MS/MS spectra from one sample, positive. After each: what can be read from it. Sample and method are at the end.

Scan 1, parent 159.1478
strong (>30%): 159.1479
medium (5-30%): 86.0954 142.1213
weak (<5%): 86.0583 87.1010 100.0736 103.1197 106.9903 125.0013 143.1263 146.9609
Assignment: Losses from the precursor: NH3 to 142.1213. By mass alone: 86.0954 C5H12N+. Commonly read as 86.0954 (leucine or isoleucine immonium), though other structures fit. No formula scored well. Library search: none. Elutes at 33 s.

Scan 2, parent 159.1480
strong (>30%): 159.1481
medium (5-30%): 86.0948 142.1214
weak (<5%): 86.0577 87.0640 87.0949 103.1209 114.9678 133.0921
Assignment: Ion formula probably C8H19N2O+. This scan alone may not settle the call. Elutes at 34 s.

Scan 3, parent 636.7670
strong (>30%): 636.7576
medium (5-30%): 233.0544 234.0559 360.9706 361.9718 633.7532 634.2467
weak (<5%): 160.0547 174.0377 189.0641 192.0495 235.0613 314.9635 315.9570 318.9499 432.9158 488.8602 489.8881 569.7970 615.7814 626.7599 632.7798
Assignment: Reads as inorganic or metal-containing ion. Elutes at 45 s.

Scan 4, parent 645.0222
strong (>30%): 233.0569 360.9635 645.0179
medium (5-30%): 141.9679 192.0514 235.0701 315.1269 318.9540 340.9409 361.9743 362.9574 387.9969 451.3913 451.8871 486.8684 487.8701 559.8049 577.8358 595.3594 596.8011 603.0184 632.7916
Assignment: Reads as inorganic or metal-containing ion. Elutes at 46 s.

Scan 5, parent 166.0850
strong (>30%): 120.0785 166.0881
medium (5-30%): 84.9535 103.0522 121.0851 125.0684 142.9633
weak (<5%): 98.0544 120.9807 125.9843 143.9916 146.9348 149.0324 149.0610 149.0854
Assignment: Ion formula probably C9H12NO2+. The call may need more than this one scan. Elutes at 51 s.

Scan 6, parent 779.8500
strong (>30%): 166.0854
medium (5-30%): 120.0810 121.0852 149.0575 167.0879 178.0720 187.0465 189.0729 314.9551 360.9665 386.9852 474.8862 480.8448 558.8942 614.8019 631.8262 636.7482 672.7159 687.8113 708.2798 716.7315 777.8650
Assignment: By mass alone: 121.0852 C5H13O3+, 120.0810 C8H10N+. No formula scored well. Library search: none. Elutes at 52 s.

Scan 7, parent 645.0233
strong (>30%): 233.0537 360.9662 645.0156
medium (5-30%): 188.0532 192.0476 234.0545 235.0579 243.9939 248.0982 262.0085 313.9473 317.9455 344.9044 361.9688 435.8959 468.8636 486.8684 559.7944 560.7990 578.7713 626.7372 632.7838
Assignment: Reads as inorganic or metal-containing ion. Elutes at 54 s.

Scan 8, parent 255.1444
strong (>30%): 238.1185 [C11H16N3O3+ (loss of NH3)]
medium (5-30%): 99.0409 117.0696 [C9H9+ (loss of C2H10N4O3)] 120.0634 153.0402 [C5H5N4O2+ (loss of C6H14O)] 167.1061 167.8198 195.1116 [C10H15N2O2+ (loss of CH4N2O)] 211.0244 213.9250 237.1320 239.1181 250.9333
weak (<5%): 168.1423
Assignment: Ion formula probably C11H19N4O3+. Elutes at 75 s.

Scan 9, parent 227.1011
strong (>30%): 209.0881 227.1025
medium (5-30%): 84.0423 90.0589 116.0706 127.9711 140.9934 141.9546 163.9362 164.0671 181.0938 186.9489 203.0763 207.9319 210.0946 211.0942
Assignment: Ion formula C10H15N2O4+; adduct and structure open. This scan alone may not settle the call. Elutes at 95 s.

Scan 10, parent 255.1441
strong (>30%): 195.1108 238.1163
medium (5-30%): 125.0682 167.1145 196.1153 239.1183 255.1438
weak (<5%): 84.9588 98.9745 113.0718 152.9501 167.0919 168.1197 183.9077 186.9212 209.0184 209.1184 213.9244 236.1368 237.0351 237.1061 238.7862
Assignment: Ion formula probably C11H19N4O3+. This scan alone may not settle the call. Elutes at 102 s.

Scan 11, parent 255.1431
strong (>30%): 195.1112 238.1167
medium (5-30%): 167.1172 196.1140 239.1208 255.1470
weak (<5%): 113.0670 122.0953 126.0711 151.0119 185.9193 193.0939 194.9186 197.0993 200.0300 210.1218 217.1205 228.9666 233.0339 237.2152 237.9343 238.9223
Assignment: Losses from the precursor: NH3 to 238.1167. Tentative formulas, best first: C9H20N4NaO3+ (score 0.29, explains 54%). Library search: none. Elutes at 103 s.

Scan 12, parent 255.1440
strong (>30%): 195.1108 238.1173 [C11H16N3O3+ (loss of NH3)]
medium (5-30%): 125.0720 239.1199
weak (<5%): 84.0826 112.0866 113.0681 150.0878 154.0737 167.1174 177.0975 182.9941 184.9608 193.1071 195.0764 196.1171 200.9247 201.7987 213.9199 217.9529 223.1085 238.0774
Assignment: Ion formula probably C11H19N4O3+. This scan alone may not settle the call. Elutes at 104 s.

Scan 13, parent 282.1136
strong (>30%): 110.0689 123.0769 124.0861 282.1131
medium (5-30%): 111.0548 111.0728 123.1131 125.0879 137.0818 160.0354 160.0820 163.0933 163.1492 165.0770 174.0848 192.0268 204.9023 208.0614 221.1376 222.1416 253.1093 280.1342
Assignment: No formula scored well. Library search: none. Elutes at 116 s.

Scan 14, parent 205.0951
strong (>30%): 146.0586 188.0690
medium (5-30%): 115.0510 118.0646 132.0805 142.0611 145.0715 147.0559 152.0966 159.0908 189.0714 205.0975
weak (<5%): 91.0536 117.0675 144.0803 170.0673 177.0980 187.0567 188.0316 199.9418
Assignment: Losses from the precursor: NH3 to 188.0690. By mass alone: 159.0908 C10H11N2+, 132.0805 C9H10N+, 118.0646 C8H8N+. No formula scored well. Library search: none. Elutes at 118 s.

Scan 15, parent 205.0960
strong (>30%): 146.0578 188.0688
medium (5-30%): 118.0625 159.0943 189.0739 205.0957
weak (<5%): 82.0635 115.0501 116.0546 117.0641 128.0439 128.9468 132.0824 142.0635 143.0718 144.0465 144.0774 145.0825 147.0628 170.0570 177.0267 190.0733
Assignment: Ion formula probably C11H13N2O2+. This scan alone may not settle the call. Elutes at 119 s.

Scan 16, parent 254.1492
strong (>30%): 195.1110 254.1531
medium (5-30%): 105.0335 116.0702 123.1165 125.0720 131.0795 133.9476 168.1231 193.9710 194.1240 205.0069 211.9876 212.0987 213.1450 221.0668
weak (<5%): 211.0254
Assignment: Ion formula probably C12H20N3O3+. This scan alone may not settle the call. Elutes at 122 s.

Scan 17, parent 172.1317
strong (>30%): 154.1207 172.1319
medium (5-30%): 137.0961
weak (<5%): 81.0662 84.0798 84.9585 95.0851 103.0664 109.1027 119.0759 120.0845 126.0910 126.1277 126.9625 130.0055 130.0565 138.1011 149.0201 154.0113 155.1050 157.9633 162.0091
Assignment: Losses from the precursor: H2O to 154.1207. No formula scored well. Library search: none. Elutes at 126 s.

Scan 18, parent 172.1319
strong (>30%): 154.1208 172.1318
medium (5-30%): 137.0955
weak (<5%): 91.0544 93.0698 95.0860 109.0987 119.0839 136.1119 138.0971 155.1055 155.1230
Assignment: Losses from the precursor: H2O to 154.1208, H2O + NH3 to 137.0955. No formula scored well. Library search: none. Elutes at 127 s.

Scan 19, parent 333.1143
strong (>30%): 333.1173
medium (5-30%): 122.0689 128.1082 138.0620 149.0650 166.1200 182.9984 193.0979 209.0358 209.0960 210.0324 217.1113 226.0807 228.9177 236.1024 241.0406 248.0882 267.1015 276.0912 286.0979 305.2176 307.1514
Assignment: Ion formula probably C12H22NaO9+. This scan alone may not settle the call. Elutes at 140 s.

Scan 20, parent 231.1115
strong (>30%): 144.0785 158.0955 [C11H12N+ (loss of C2H3NO2)] 168.0798 [C12H10N+ (loss of CH5NO2)] 214.0898 231.1124 [C13H15N2O2+ precursor]
medium (5-30%): 81.0682 130.0631 143.0738 145.0804 146.0568 147.0620 154.0629 157.0872 159.0997 188.0710 [C11H10NO2+ (loss of C2H5N)] 196.0821 208.9966 211.0341 212.9677 215.1072 224.9079
weak (<5%): 142.0792
Assignment: [M+H]+ of C13H14N2O2, probably Tetrahydroharman-3-carboxylic acid, CC1NC(C(=O)O)Cc2c1[nH]c1ccccc21. Class: Harmala alkaloids. This scan alone may not settle the call. Elutes at 147 s.
Candidates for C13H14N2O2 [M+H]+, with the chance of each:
Tetrahydroharman-3-carboxylic acid, CC1NC(C(=O)O)Cc2c1[nH]c1ccccc21 0.78
something else 0.22

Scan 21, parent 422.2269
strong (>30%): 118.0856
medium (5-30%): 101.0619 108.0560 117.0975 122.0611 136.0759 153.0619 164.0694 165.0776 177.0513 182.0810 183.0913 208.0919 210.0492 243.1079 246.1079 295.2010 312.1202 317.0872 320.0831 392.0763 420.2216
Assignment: By mass alone: 136.0759 C8H10NO+, 118.0856 C5H12NO2+. No formula scored well. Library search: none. Elutes at 150 s.

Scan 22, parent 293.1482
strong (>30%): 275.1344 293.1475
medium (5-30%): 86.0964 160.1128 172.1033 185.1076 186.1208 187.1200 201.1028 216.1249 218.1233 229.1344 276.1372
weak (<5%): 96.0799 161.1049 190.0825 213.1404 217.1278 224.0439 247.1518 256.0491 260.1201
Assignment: Ion formula probably C15H21N2O4+. This scan alone may not settle the call. Elutes at 151 s.

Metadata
Sample origin: Homo sapiens
Mass spectrometer: maXis impact HD
Preparation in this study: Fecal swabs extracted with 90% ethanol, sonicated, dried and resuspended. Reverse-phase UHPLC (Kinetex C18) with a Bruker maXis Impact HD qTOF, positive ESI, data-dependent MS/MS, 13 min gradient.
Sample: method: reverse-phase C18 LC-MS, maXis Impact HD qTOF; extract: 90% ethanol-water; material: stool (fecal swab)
Data set: American Gut Phase 1 - Metabolomics
Accession: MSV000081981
